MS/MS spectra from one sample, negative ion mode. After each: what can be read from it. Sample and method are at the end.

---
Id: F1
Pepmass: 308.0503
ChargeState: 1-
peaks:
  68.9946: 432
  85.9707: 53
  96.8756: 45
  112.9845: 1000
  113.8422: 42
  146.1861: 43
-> Reads as inorganic or metal-containing ion. Estimated probability 0.65. Retention 5.7 min.

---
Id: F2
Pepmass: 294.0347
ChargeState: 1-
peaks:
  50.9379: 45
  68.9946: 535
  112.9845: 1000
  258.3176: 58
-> Tentative composition C9H7F3N3O5-. This ion alone may not settle the call. Estimated probability 0.75. Retention 5.5 min.
Peaks: m/z 112.9845 C2F3O2-; m/z 68.9946 CF3-

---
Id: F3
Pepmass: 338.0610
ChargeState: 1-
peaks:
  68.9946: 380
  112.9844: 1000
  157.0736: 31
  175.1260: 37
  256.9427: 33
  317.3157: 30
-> Tentative composition C11H11F3N3O6-. This ion alone may not settle the call. Estimated probability 0.87. Retention 4.8 min.
Peaks: m/z 112.9844 C2F3O2-; m/z 68.9946 CF3-

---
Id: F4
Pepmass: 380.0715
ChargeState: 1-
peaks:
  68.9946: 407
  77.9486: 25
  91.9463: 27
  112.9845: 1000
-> Reads as inorganic or metal-containing ion. Estimated probability 0.65. Retention 7.3 min.

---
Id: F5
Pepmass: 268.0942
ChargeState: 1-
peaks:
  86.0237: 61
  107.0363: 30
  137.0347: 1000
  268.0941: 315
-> Tentative formulas, best first: C11H14N3O5- (score 0.13, explains 71%). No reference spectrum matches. Retention 5.6 min.

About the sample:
Sample origin: Homo sapiens
Instrument: Thermo Q Exactive HF hybrid Orbitrap
Study design: Targeted LC-MS/MS of short chain fatty acids in stool from children at high risk of peanut allergy. Stool was sampled in infancy and again in mid-childhood, and children were grouped by whether they developed peanut allergy by mid-childhood.
Sample metadata: clinical group: no peanut allergy; method: reversed phase C18, negative mode, targeted PRM, derivatized SCFA; time: mid-childhood; material: stool; treatment: control_mid-childhood
Project: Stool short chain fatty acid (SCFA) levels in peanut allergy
